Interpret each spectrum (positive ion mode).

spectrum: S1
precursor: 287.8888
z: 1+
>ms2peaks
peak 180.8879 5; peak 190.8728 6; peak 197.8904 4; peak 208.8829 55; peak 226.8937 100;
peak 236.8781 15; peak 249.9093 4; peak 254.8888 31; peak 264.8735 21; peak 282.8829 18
Reads as inorganic or metal-containing ion. Retention time: 14.0 min.

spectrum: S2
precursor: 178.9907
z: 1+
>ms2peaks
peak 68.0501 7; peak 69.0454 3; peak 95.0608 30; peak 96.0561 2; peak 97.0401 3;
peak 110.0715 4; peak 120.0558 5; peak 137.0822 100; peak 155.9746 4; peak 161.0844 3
Reads as inorganic or metal-containing ion. A better scan would help confirm this. Retention time: 14.0 min.

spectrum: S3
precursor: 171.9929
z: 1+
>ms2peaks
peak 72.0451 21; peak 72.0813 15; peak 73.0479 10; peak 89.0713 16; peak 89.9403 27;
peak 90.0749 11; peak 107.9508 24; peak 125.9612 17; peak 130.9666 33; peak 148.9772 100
Likely iron adduct ion: FeC4H8N2O2+. Retention time: 14.0 min.

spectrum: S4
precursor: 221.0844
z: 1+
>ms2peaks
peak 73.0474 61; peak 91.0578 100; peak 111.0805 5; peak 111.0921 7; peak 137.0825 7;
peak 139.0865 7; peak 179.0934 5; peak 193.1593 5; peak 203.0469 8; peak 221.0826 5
Reads as metal adduct ion. Retention time: 14.0 min.

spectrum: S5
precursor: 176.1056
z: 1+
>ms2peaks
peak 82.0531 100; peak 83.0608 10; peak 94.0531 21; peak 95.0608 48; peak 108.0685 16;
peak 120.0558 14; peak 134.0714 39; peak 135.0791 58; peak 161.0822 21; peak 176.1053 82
Small ions: 161.0822 C8H9N4+, 134.0714 C7H8N3+, 120.0558 C6H6N3+. Retention time: 14.1 min.

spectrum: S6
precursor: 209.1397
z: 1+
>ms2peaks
peak 55.0187 12 = C3H3O+; peak 109.0762 10 = C6H9N2+; peak 111.0669 15 = C4H7N4+ loss of C6H10O; peak 111.0919 10 = C6H11N2+ loss of C4H6N2O; peak 125.0824 100 = C5H9N4+ loss of C5H8O;
peak 167.0923 12 = C7H11N4O+ loss of C3H6; peak 173.0355 10; peak 191.0471 40; peak 192.1125 12 = C10H14N3O+ loss of NH3; peak 209.1395 14 = C10H17N4O+ (precursor)
Tentative composition C10H17N4O+. Retention time: 14.1 min.

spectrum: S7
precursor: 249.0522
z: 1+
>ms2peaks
peak 55.0186 48 = C3H3O+; peak 102.9949 18; peak 131.0257 26; peak 159.0207 46 = C6H8O3P+ loss of C3H6O3; peak 175.0157 6 = C6H8O4P+ loss of C3H6O2;
peak 177.0310 25 = C6H10O4P+ loss of C3H4O2; peak 213.0312 44 = C9H10O4P+ loss of 2 H2O; peak 220.9736 7; peak 231.0415 33 = C9H12O5P+ loss of H2O; peak 249.0523 100 = C9H14O6P+ (precursor)
Tentative composition C9H14O6P+. Retention time: 14.2 min.
Structure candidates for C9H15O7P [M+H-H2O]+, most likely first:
  30% 3-[bis(2-carboxyethyl)phosphoryl]propanoic acid, O=C(O)CCP(=O)(CCC(=O)O)CCC(=O)O
  70% not listed

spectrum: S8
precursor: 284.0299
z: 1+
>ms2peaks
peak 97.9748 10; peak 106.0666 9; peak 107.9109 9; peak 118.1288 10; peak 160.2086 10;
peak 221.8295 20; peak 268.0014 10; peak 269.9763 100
Reads as inorganic or metal-containing ion. Retention time: 14.2 min.

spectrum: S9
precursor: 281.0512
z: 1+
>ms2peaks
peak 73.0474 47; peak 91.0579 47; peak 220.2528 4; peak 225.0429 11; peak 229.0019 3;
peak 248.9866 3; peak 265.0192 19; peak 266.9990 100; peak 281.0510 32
Reads as siloxane background ion. Retention time: 14.2 min.

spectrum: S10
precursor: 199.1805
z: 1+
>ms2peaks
peak 55.0550 6 = C4H7+; peak 70.0657 6 = C4H8N+; peak 72.0449 8 = C3H6NO+; peak 72.0815 12 = C4H10N+; peak 74.0970 100 = C4H12N+;
peak 100.0761 29 = C5H10NO+ loss of C6H13N; peak 111.0918 12 = C6H11N2+ loss of C5H12O; peak 112.0872 6; peak 182.1288 9; peak 199.1805 21 = C11H23N2O+ (precursor)
Tentatively 3-cyclohexyl-1,1-diethylurea, CCN(CC)C(=O)NC1CCCCC1 (C11H22N2O, [M+H]+). Likely class: Organic carbonic acids and derivatives. Retention time: 14.3 min.
Structure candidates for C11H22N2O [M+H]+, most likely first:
  55% 3-cyclohexyl-1,1-diethylurea, CCN(CC)C(=O)NC1CCCCC1
  45% not listed

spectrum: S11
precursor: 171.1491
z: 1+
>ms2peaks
peak 72.0450 84 = C3H6NO+ loss of C6H13N; peak 72.0813 45 = C4H10N+ loss of C5H9NO; peak 83.0859 28 = C6H11+ loss of C3H8N2O; peak 89.0714 100 = C3H9N2O+ loss of C6H10; peak 100.0873 20;
peak 111.0919 43 = C6H11N2+ loss of C3H8O; peak 113.1076 24 = C6H13N2+ loss of C3H6O; peak 154.0972 27; peak 154.1339 26; peak 171.1491 62 = C9H19N2O+ (precursor)
C9H19N2O+; most likely C9H18N2O as [M+H]+. No structure assigned. Retention time: 14.3 min.

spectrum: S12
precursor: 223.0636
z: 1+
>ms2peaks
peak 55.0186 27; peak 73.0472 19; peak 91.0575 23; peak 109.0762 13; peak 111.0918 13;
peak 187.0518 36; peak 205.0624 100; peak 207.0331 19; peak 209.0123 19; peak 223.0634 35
Small ions: 111.0918 C6H11N2+, 109.0762 C6H9N2+. Retention time: 14.3 min.

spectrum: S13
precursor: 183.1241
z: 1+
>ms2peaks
peak 72.0814 31 = C4H10N+; peak 102.9484 29; peak 112.0872 46 = C5H10N3+ loss of C3H5NO; peak 132.9590 33; peak 138.1023 21 = C7H12N3+ loss of CH3NO;
peak 155.9748 100; peak 166.0976 23 = C8H12N3O+ loss of NH3; peak 166.1338 34; peak 177.9565 45; peak 183.1257 39 = C8H15N4O+ (precursor)
Ion formula C8H15N4O+; adduct and structure open. Another ion of the same compound would help confirm this. Retention time: 14.4 min.

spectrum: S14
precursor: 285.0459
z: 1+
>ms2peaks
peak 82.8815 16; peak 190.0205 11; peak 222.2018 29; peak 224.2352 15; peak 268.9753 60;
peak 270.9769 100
Reads as inorganic or metal-containing ion. A better scan would help confirm this. Retention time: 14.4 min.

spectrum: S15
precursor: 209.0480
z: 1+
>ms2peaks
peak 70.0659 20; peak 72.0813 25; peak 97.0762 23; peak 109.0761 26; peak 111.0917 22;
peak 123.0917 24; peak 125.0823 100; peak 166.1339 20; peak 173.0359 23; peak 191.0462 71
Small ions: 109.0761 C6H9N2+, 97.0762 C5H9N2+. Retention time: 14.4 min.

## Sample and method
MS platform: Q Exactive HF
Study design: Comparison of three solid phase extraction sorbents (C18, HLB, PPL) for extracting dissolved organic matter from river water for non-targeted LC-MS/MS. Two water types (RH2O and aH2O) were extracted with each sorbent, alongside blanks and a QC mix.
Run details: run type: blank
Project: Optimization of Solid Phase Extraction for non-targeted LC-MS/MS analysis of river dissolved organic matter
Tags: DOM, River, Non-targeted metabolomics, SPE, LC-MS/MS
